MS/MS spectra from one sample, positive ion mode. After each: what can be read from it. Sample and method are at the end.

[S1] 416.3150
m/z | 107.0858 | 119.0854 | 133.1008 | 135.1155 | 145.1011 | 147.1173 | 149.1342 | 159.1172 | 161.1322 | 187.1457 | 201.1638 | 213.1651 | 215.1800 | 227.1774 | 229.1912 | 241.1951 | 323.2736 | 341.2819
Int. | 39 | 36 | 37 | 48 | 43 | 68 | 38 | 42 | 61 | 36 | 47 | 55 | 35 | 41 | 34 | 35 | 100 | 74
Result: Precursor loses C2H5NO2 to 341.2819. Likely Glycolithocholic acid, CC(CCC(=O)NCC(=O)O)C1CCC2C3CCC4CC(O)CCC4(C)C3CCC12C or a close isomer (C26H43NO4, [M+H-H2O]+). Likely class: Steroids and steroid derivatives. It comes off at 5.3 min.
Ranked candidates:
Glycolithocholic acid, CC(CCC(=O)NCC(=O)O)C1CCC2C3CCC4CC(O)CCC4(C)C3CCC12C as [M+H-H2O]+ (0.31)
CC(CCC(=O)NCC(=O)O)C1CCC2C3CCC4CC=CCC4(C)C3CCC12C as [M+H]+ (in silico) (0.03)
other (0.66)

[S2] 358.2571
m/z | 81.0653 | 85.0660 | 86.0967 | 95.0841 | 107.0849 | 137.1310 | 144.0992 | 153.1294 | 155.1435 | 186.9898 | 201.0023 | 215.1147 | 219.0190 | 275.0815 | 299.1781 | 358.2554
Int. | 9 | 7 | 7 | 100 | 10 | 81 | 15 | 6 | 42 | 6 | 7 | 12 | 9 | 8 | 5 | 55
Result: Likely formula C19H35NO5 ([M+H]+, ion C19H36NO5+). A better scan would help confirm this. It comes off at 4.6 min.

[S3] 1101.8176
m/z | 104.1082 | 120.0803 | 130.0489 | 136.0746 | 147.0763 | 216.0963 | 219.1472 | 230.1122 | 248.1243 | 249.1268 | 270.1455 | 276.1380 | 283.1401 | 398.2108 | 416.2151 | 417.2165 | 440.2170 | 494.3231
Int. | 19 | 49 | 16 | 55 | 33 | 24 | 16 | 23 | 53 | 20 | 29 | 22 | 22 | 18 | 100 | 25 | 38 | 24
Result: Fragments with one fitting formula: 130.0489 C5H8NO3+, 120.0803 C8H10N+. Commonly read as 120.0803 (phenylalanine immonium), though other structures fit. It comes off at 6.1 min.

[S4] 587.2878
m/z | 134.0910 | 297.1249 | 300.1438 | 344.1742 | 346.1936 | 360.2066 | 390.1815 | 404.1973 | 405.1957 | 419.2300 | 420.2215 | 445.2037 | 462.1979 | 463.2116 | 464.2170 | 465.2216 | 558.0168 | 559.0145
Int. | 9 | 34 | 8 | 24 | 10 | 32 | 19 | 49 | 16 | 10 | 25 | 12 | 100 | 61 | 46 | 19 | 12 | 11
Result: Ion formula probably C33H39N4O6+. Likely class: Tetrapyrroles and derivatives. It comes off at 4.7 min.
Ranked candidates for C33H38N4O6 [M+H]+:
C=CC1=C(C)C(=O)NC1=CC1=NC(=Cc2[nH]c(CC3NC(=O)C(CC)=C3C)c(C)c2CCC(=O)O)C(CCC(=O)O)=C1C (in silico) (0.10)
other (0.90)

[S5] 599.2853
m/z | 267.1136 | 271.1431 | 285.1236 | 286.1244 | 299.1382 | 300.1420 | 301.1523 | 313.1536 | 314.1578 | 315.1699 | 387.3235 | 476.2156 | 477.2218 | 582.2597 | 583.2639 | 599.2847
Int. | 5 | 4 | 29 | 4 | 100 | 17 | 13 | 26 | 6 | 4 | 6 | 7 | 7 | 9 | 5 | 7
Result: Fragment formulas: 313.1536 C18H21N2O3+, 299.1382 C17H19N2O3+, 285.1236 C16H17N2O3+. [M+H]+ of C34H38N4O6; a weak lead is C=CC1=C(C)C(=Cc2[nH]c(Cc3[nH]c(C=C4NC(=O)C(C)=C4C=C)c(C)c3CCC(=O)O)c(CCC(=O)OC)c2C)NC1=O or something close to it. Likely class: Tetrapyrroles and derivatives. It comes off at 5.1 min.
Ranked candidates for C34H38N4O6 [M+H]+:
C=CC1=C(C)C(=Cc2[nH]c(Cc3[nH]c(C=C4NC(=O)C(C)=C4C=C)c(C)c3CCC(=O)O)c(CCC(=O)OC)c2C)NC1=O (0.10)
C=CC1=C(C)C(=O)NC1=Cc1[nH]c(Cc2[nH]c(C=C3NC(=O)C(C)=C3C=C)c(C)c2CCC(=O)OC)c(CCC(=O)O)c1C (0.04)
other (0.86)

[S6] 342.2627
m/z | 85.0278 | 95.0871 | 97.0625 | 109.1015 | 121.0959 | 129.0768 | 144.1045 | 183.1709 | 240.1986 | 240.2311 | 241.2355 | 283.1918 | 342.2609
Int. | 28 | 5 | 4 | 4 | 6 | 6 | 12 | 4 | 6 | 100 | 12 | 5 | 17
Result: Ion formula probably C19H36NO4+. A better scan would help confirm this. It comes off at 5.2 min.

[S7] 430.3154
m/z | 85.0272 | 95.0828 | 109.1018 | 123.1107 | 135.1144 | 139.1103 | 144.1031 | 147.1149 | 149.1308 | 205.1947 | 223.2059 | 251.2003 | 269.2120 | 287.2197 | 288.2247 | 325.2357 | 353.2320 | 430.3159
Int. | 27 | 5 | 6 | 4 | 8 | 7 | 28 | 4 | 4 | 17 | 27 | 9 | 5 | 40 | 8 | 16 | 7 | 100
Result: Assigned ions: 287.2197 C16H31O4+, 85.0272 C4H5O2+. Probably CAR 16:1;O2, C23H43NO6, as [M+H]+. It comes off at 5.2 min.

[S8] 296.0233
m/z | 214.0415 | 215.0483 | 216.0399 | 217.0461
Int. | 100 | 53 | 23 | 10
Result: Likely Diclofenac, O=C(O)Cc1ccccc1Nc1c(Cl)cccc1Cl (C14H11Cl2NO2, [M+H]+). Likely class: Benzene and substituted derivatives. It comes off at 5.7 min.
Ranked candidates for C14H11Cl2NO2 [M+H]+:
Diclofenac, O=C(O)Cc1ccccc1Nc1c(Cl)cccc1Cl (0.89)
2-[3-amino-2-(2,6-dichlorophenyl)phenyl]acetic acid, Nc1cccc(CC(=O)O)c1-c1c(Cl)cccc1Cl (0.05)
other (0.06)

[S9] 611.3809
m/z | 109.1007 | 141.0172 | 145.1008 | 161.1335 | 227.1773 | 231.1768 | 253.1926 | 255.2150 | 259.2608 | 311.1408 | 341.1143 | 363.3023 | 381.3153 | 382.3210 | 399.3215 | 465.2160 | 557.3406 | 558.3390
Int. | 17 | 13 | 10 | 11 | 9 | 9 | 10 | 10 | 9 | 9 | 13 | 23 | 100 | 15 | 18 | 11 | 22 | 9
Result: Fragment formulas: 381.3153 C27H41O+, 109.1007 C8H13+. Ion formula probably C33H55O10+. Likely class: Steroids and steroid derivatives. It comes off at 4.9 min.

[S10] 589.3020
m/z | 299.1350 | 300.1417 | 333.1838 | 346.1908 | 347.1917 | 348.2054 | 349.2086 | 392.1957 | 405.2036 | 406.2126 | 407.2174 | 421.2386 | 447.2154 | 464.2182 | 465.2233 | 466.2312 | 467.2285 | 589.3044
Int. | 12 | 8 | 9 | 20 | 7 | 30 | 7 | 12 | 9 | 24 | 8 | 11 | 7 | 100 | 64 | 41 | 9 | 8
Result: Likely formula C33H40N4O6 ([M+H]+, ion C33H41N4O6+). Likely class: Tetrapyrroles and derivatives. It comes off at 4.6 min.
Ranked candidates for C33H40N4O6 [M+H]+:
CC=C1C(=CC2=NC(=Cc3[nH]c(CC4NC(=O)C(CC)=C4C)c(C)c3CCC(=O)O)C(CCC(=O)O)=C2C)NC(=O)C1C (in silico) (0.13)
other (0.87)

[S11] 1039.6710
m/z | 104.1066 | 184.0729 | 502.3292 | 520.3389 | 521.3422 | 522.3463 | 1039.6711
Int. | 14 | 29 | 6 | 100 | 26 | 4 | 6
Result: Fragments: 184.0729 C5H15NO4P+, 104.1066 C5H14NO+. Ion formula probably C52H101N2O14P2+. Some main peaks are unassigned, so the spectrum may be mixed. It comes off at 6.4 min.

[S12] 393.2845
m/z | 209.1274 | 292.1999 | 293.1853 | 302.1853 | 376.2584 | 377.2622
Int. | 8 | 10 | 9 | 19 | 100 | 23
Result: Precursor loses NH3 to 376.2584. Fragment formulas: 376.2584 C21H34N3O3+, 292.1999 C16H26N3O2+. [M+NH4]+ of C21H33N3O3; best candidate, uncertain: CC(C)(C)C(=O)Nc1cc(NC(=O)C(C)(C)C)cc(NC(=O)C(C)(C)C)c1. Likely class: Benzene and substituted derivatives. It comes off at 5.5 min.
Ranked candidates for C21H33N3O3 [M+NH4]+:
CC(C)(C)C(=O)Nc1cc(NC(=O)C(C)(C)C)cc(NC(=O)C(C)(C)C)c1 (0.67)
N-[3,5-bis(2-methylbutanoylamino)phenyl]-2-methylbutanamide, CCC(C)C(=O)Nc1cc(NC(=O)C(C)CC)cc(NC(=O)C(C)CC)c1 (0.05)
other (0.28)

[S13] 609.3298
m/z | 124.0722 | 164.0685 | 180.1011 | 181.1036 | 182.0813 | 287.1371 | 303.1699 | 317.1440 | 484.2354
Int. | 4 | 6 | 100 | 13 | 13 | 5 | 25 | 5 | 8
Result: Likely formula C33H44N4O7 ([M+H]+, ion C33H45N4O7+). Likely class: Tetrapyrroles and derivatives. It comes off at 4.5 min.
Ranked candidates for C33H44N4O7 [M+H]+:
CCC1=C(C)C(Cc2[nH]c(Cc3[nH]c(CC4NC(=O)C(C)=C4CCO)c(C)c3CCC(=O)O)c(CCC(=O)O)c2C)NC1=O (0.30)
CC=C1C(=O)NC(Cc2[nH]c(Cc3[nH]c(=CC4NC(=O)C(C)C4CC)c(=CO)c3CCC(=O)O)c(CCC(=O)O)c2C)C1C (0.04)
CCC1C(=O)NC(Cc2[nH]c(Cc3[nH]c(C=C4NC(=O)C(C)C4CC)c(C)c3CCC(=O)O)c(CCC(=O)O)c2C)C1=CO (0.04)
other (0.62)

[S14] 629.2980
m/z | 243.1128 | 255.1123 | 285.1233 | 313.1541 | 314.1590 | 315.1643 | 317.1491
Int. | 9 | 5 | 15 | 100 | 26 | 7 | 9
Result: Ion formula probably C35H41N4O7+. Likely class: Tetrapyrroles and derivatives. It comes off at 6.1 min.

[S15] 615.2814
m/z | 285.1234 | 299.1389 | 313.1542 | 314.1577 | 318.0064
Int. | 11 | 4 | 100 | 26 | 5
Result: Ion formula probably C34H39N4O7+. It comes off at 5.7 min.

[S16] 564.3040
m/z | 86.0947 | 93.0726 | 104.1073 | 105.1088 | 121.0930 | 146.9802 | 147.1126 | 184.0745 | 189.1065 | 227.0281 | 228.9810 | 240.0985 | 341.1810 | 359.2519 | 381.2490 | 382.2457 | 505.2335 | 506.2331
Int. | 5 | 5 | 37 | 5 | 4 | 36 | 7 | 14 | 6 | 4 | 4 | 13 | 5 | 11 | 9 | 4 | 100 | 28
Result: Probably LPC 20:5, C28H48NO7P, as [M+Na]+. It comes off at 6.1 min.

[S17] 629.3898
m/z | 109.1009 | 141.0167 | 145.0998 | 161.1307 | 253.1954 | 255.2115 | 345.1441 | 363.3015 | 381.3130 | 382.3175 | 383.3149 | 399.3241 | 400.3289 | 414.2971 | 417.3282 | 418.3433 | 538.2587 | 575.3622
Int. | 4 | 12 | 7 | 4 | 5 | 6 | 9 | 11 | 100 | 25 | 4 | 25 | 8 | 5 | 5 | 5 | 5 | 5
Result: Likely formula C33H56O11 ([M+H]+, ion C33H57O11+). Some main peaks are unassigned, so the spectrum may be mixed. It comes off at 5.0 min.

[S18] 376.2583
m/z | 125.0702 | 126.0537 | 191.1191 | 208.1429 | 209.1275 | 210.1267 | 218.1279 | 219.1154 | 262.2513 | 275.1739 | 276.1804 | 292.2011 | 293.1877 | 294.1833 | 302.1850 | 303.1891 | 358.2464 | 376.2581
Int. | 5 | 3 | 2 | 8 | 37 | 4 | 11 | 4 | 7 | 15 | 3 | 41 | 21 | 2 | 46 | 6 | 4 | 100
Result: Likely CC(C)(C)C(=O)Nc1cc(NC(=O)C(C)(C)C)cc(NC(=O)C(C)(C)C)c1 (C21H33N3O3, [M+H]+). Likely class: Benzene and substituted derivatives. It comes off at 5.5 min.
Ranked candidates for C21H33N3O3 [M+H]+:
CC(C)(C)C(=O)Nc1cc(NC(=O)C(C)(C)C)cc(NC(=O)C(C)(C)C)c1 (0.70)
other (0.30)

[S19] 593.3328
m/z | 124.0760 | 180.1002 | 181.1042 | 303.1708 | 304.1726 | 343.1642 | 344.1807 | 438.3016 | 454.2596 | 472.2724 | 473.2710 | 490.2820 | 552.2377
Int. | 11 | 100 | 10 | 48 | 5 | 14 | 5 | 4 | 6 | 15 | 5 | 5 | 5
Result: Fragments: 343.1642 C19H23N2O4+, 303.1708 C17H23N2O3+, 124.0760 C7H10NO+. [M+H]+ of C33H44N4O6; best candidate, uncertain: Urobilinogen, CCC1=C(C)C(Cc2[nH]c(Cc3[nH]c(CC4NC(=O)C(C)=C4CC)c(C)c3CCC(=O)O)c(CCC(=O)O)c2C)NC1=O. Likely class: Tetrapyrroles and derivatives. It comes off at 5.3 min.
Ranked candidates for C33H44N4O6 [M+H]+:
Urobilinogen, CCC1=C(C)C(Cc2[nH]c(Cc3[nH]c(CC4NC(=O)C(C)=C4CC)c(C)c3CCC(=O)O)c(CCC(=O)O)c2C)NC1=O (0.60)
CCC1=C(C)C(Cc2[nH]c(Cc3[nH]c(CC4NC(=O)C(CC)=C4C)c(C)c3CCC(=O)O)c(CCC(=O)O)c2C)NC1=O (0.06)
other (0.34)

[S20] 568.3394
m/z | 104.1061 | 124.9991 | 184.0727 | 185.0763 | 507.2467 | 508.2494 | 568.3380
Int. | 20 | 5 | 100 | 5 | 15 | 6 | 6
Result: Probably LPC 22:6, C30H50NO7P, as [M+H]+. It comes off at 6.3 min.

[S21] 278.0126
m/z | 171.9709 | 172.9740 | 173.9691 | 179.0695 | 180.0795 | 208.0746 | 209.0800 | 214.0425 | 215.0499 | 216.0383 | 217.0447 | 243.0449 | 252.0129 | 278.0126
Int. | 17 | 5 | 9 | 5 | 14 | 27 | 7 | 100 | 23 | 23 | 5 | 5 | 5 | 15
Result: Fragments: 214.0425 C13H9ClN+, 208.0746 C14H10NO+, 171.9709 C7H4Cl2N+. [M+H]+ of C14H9Cl2NO; best candidate, uncertain: 1-(2,6-Dichlorophenyl)-2-indolinone, Oc1cc2ccccc2n1-c1c(Cl)cccc1Cl. Likely class: Indoles and derivatives. It comes off at 5.5 min.
Ranked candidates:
1-(2,6-Dichlorophenyl)-2-indolinone, Oc1cc2ccccc2n1-c1c(Cl)cccc1Cl as [M+H]+ (0.55)
Diclofenac, O=C(O)Cc1ccccc1Nc1c(Cl)cccc1Cl as [M+H-H2O]+ (0.08)
other (0.37)

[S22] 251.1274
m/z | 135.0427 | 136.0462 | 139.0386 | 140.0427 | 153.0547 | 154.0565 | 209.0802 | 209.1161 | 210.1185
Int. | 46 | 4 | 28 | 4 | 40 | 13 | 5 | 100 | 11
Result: Precursor loses C2H2O to 209.1161. Fragment formulas: 209.1161 C12H17O3+, 135.0427 C8H7O2+. Likely formula C14H18O4 ([M+H]+, ion C14H19O4+). It comes off at 5.4 min.

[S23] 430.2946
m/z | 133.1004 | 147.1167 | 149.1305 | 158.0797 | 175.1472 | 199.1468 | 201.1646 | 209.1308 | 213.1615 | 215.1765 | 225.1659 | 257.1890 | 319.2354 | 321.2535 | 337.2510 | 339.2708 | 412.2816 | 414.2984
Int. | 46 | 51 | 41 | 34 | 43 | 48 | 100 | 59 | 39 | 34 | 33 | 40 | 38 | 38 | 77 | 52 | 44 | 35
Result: Precursor loses H2O to 412.2816. The ion is C26H40NO4+. Likely class: Steroids and steroid derivatives. It comes off at 4.8 min.

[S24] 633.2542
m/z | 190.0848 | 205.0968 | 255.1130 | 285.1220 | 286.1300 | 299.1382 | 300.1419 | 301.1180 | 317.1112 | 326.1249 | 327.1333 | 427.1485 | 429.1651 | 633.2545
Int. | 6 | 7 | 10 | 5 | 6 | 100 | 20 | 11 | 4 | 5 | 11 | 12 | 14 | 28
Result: Ion formula probably C33H37N4O9+. It comes off at 5.2 min.

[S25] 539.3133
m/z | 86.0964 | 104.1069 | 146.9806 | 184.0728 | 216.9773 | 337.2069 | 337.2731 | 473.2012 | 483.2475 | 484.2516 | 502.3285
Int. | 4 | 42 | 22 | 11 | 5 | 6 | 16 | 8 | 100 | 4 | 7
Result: Precursor loses C4H8 to 483.2475. Fragments with one fitting formula: 104.1069 C5H14NO+. Commonly read as 104.1069 (choline), though other structures fit. It comes off at 6.4 min.

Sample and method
Organism or sample type: Homo sapiens
Instrument: maXis
Material: plasma
Project: S aureus infection biomarkers
